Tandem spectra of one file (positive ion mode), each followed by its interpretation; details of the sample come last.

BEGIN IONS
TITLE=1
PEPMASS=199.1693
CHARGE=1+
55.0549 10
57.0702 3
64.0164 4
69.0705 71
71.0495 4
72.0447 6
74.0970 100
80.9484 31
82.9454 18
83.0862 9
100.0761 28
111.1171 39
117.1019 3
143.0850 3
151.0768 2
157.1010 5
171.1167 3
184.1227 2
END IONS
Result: Composition C12H23O2+; not identified further. Some main peaks are unassigned, so the spectrum may be mixed. Observed at 631 s.

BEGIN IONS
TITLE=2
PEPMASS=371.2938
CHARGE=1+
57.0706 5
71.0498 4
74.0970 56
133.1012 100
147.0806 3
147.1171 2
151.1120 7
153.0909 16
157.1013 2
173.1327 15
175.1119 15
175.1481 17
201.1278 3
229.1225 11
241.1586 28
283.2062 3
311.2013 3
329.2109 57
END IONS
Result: Small ions: 173.1327 C13H17+, 151.1120 C10H15O+, 133.1012 C10H13+, 74.0970 C4H12N+. Observed at 629 s.

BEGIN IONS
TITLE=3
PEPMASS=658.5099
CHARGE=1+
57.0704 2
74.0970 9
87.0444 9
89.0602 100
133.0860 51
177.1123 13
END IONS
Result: C33H72NO11+; most likely C33H68O11 as [M+NH4]+. No structure assigned. Likely class: Organooxygen compounds. Observed at 633 s.
Ranked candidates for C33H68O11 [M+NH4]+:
C13-Alcohol-10-ethoxylate, CCCCCCCCCCCCCOCCOCCOCCOCCOCCOCCOCCOCCOCCOCCO 23%
CCCCCCCCCCCC(C)OCCOCCOCCOCCOCCOCCOCCOCCOCCOCCO 20%
CC(C)CCCCCCCCCCOCCOCCOCCOCCOCCOCCOCCOCCOCCOCCO 5%
none of these 52%
Annotated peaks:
177.1123 = C8H17O4+
133.0860 = C6H13O3+
89.0602 = C4H9O2+
87.0444 = C4H7O2+

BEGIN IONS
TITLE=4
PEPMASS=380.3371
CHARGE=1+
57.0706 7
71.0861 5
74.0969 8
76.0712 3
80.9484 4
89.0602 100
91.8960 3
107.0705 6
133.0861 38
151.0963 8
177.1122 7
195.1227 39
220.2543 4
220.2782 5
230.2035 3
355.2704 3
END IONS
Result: [M+NH4]+ of C20H42O5; a weak lead is 3,6,9,12-Tetraoxatetracosan-1-ol, CCCCCCCCCCCCOCCOCCOCCOCCO or something close to it. Likely class: Organooxygen compounds. Observed at 627 s.
Ranked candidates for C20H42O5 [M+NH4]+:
3,6,9,12-Tetraoxatetracosan-1-ol, CCCCCCCCCCCCOCCOCCOCCOCCO 68%
2-[2-[2-(2-dodecan-2-yloxyethoxy)ethoxy]ethoxy]ethanol, CCCCCCCCCCC(C)OCCOCCOCCOCCO 9%
2-[2-[2-(2-dodecan-3-yloxyethoxy)ethoxy]ethoxy]ethanol, CCCCCCCCCC(CC)OCCOCCOCCOCCO 6%
none of these 17%
Annotated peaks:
195.1227 = C8H19O5+
151.0963 = C6H15O4+
107.0705 = C4H11O3+
71.0861 = C5H11+
57.0706 = C4H9+

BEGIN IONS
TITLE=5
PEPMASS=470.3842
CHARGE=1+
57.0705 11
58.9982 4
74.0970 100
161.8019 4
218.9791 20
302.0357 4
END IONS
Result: Formula candidates: C27H52NO5+, score 0.68. Top candidate: [M+H]+ of C27H51NO5. Assuming C27H52NO5+: fragments: 74.0970 C4H12N+, 57.0705 C4H9+. Observed at 622 s.

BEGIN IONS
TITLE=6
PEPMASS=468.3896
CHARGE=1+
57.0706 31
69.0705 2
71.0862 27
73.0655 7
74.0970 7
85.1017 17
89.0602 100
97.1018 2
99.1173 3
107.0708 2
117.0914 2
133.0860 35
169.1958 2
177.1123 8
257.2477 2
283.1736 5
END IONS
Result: [M+NH4]+ of C24H50O7; a weak lead is Hexaethylene glycol monododecyl ether, CCCCCCCCCCCCOCCOCCOCCOCCOCCOCCO or something close to it. Likely class: Organooxygen compounds. Observed at 629 s.
Ranked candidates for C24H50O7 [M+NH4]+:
Hexaethylene glycol monododecyl ether, CCCCCCCCCCCCOCCOCCOCCOCCOCCOCCO 57%
none of these 43%
Annotated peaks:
85.1017 = C6H13+
73.0655 = C4H9O+
71.0862 = C5H11+
57.0706 = C4H9+

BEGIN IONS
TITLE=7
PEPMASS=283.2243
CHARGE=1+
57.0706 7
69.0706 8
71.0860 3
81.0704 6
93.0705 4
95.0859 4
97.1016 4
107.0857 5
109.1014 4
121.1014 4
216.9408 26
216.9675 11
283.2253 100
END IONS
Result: C15H32NaO3+; most likely C15H32O3 as [M+Na]+. No structure assigned. Another ion of the same compound would help confirm this. Observed at 616 s.
Annotated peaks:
283.2253 = C15H32NaO3+ precursor
121.1014 = C9H13+
109.1014 = C8H13+
107.0857 = C8H11+
97.1016 = C7H13+
95.0859 = C7H11+
93.0705 = C7H9+
81.0704 = C6H9+
71.0860 = C5H11+
69.0706 = C5H9+
57.0706 = C4H9+

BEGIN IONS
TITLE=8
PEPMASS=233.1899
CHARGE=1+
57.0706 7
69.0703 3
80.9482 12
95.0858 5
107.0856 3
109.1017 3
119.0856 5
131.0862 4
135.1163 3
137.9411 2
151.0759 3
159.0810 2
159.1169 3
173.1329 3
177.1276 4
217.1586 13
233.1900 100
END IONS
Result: C16H25O+; most likely C16H24O as [M+H]+. No structure assigned. Observed at 620 s.
Ranked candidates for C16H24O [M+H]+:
1-(2,6,6-Trimethyl-2-cyclohexen-1-yl)-1,6-heptadien-3-one, C=CCCC(=O)C=CC1C(C)=CCCC1(C)C 38%
C=C1CCCC(C)(C)C1C=CC(C)=CC(C)=O 6%
1-(2,3,3-trimethylcyclohexen-1-yl)hepta-1,6-dien-3-one, C=CCCC(=O)C=CC1=C(C)C(C)(C)CCC1 5%
none of these 51%
Annotated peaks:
233.1900 = C16H25O+ precursor
217.1586 = C15H21O+ (CH4 lost)
177.1276 = C12H17O+ (C4H8 lost)
173.1329 = C13H17+ (C3H8O lost)
159.1169 = C12H15+ (C4H10O lost)
135.1163 = C10H15+ (C6H10O lost)
131.0862 = C10H11+
119.0856 = C9H11+
109.1017 = C8H13+
107.0856 = C8H11+
95.0858 = C7H11+
69.0703 = C5H9+
57.0706 = C4H9+

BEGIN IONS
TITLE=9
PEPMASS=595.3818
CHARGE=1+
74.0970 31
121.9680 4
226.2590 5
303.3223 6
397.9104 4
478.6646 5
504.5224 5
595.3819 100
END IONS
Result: Composition C31H56NaO9+; not identified further. Another ion of the same compound would help confirm this. Observed at 618 s.

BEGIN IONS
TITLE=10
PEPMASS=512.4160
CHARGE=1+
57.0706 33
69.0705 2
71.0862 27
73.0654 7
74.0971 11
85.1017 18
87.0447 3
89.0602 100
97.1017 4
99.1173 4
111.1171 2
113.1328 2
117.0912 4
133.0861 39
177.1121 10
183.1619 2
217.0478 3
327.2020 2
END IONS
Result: [M+NH4]+ of C26H54O8; a weak lead is Dodecylheptaglycol, CCCCCCCCCCCCOCCOCCOCCOCCOCCOCCOCCO or something close to it. Likely class: Organooxygen compounds. Observed at 628 s.
Ranked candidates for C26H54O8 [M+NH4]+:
Dodecylheptaglycol, CCCCCCCCCCCCOCCOCCOCCOCCOCCOCCOCCO 53%
none of these 47%
Annotated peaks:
177.1121 = C8H17O4+
133.0861 = C6H13O3+
89.0602 = C4H9O2+
85.1017 = C6H13+
73.0654 = C4H9O+
71.0862 = C5H11+
57.0706 = C4H9+

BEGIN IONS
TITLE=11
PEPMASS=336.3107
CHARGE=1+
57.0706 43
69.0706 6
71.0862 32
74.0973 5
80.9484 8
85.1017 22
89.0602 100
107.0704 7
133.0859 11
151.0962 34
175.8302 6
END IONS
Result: Likely Triethylene Glycol Monododecyl Ether, CCCCCCCCCCCCOCCOCCOCCO or a close isomer (C18H38O4, [M+NH4]+). Likely class: Organooxygen compounds. Observed at 632 s.
Ranked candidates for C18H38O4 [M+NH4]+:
Triethylene Glycol Monododecyl Ether, CCCCCCCCCCCCOCCOCCOCCO 70%
none of these 30%
Annotated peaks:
151.0962 = C6H15O4+
107.0704 = C4H11O3+
85.1017 = C6H13+
71.0862 = C5H11+
69.0706 = C5H9+
57.0706 = C4H9+

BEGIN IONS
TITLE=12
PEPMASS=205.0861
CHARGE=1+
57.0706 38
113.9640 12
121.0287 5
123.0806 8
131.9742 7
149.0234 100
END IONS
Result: [M+H-H2O]+ of C12H14O4; best candidate, uncertain: Monobutyl phthalate, CCCCOC(=O)c1ccccc1C(=O)O. Likely class: Benzene and substituted derivatives. Observed at 614 s.
Ranked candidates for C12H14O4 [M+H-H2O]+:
Monobutyl phthalate, CCCCOC(=O)c1ccccc1C(=O)O 55%
none of these 45%
Annotated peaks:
149.0234 = C8H5O3+ (C4H8 lost)
123.0806 = C8H11O+ (C4H2O2 lost)
121.0287 = C7H5O2+ (C5H8O lost)
57.0706 = C4H9+

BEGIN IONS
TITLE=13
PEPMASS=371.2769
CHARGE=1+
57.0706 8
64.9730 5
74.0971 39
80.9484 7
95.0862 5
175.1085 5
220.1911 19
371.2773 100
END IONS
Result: Composition C19H40NaO5+; not identified further. Another ion of the same compound would help confirm this. Observed at 616 s.

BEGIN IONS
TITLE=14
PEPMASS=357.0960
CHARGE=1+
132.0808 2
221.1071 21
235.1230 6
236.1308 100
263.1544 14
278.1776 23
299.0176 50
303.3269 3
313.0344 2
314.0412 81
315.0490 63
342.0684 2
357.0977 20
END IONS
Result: Tentative composition C19H22BrN2+. Observed at 622 s.

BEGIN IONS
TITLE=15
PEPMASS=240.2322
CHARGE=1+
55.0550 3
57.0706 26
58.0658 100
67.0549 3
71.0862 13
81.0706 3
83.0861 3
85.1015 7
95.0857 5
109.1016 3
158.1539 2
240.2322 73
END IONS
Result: C15H30NO+; most likely C15H29NO as [M+H]+. No structure assigned. Observed at 617 s.
Annotated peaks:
240.2322 = C15H30NO+ precursor
95.0857 = C7H11+
85.1015 = C6H13+
71.0862 = C5H11+
58.0658 = C3H8N+
57.0706 = C4H9+

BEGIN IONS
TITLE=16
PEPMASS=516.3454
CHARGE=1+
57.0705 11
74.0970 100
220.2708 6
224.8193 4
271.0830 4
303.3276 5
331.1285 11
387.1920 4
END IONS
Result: Small ions: 74.0970 C4H12N+, 57.0705 C4H9+. Formula candidates: C27H51NO6P+, score 0.40. Observed at 617 s.

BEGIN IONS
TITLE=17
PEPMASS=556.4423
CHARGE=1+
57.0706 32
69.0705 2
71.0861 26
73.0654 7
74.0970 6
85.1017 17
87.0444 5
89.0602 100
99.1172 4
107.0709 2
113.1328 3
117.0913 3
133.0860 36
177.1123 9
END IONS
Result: Likely Octaethylene glycol monododecyl ether, CCCCCCCCCCCCOCCOCCOCCOCCOCCOCCOCCOCCO or a close isomer (C28H58O9, [M+NH4]+). Observed at 627 s.
Ranked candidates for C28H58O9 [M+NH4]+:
Octaethylene glycol monododecyl ether, CCCCCCCCCCCCOCCOCCOCCOCCOCCOCCOCCOCCO 74%
none of these 26%
Annotated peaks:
177.1123 = C8H17O4+
133.0860 = C6H13O3+
99.1172 = C7H15+
89.0602 = C4H9O2+
87.0444 = C4H7O2+
85.1017 = C6H13+
73.0654 = C4H9O+
71.0861 = C5H11+
57.0706 = C4H9+

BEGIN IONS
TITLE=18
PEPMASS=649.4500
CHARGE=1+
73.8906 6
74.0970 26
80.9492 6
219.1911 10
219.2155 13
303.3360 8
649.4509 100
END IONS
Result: Composition C32H66NaO11+; not identified further. Another ion of the same compound would help confirm this. Observed at 626 s.

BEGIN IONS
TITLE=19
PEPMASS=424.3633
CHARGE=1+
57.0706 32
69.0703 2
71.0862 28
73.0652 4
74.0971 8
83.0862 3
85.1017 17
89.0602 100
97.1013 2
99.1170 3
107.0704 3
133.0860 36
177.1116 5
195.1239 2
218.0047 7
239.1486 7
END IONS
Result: [M+NH4]+ of C22H46O6; a weak lead is Laureth-5, CCCCCCCCCCCCOCCOCCOCCOCCOCCO or something close to it. Likely class: Organooxygen compounds. Observed at 631 s.
Ranked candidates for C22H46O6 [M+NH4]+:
Laureth-5, CCCCCCCCCCCCOCCOCCOCCOCCOCCO 69%
CCCCCC(C)CCCCCOCCOCCOCCOCCOCCO 7%
CCCCCCCCC(C)CCOCCOCCOCCOCCOCCO 6%
CCCCCCC(C)CCCCOCCOCCOCCOCCOCCO 3%
none of these 15%
Annotated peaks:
85.1017 = C6H13+
73.0652 = C4H9O+
71.0862 = C5H11+
57.0706 = C4H9+

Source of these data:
Source given for the study: environmental samples
Mass spectrometer: Q Exactive
Material: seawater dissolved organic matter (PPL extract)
Method: LC-MS/MS positive mode, Q Exactive
Setting: CTD cast seawater
Project: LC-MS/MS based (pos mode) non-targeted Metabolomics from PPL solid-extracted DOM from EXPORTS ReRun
Keywords: dom, EXPORTS, Marine Metabolomics
MassIVE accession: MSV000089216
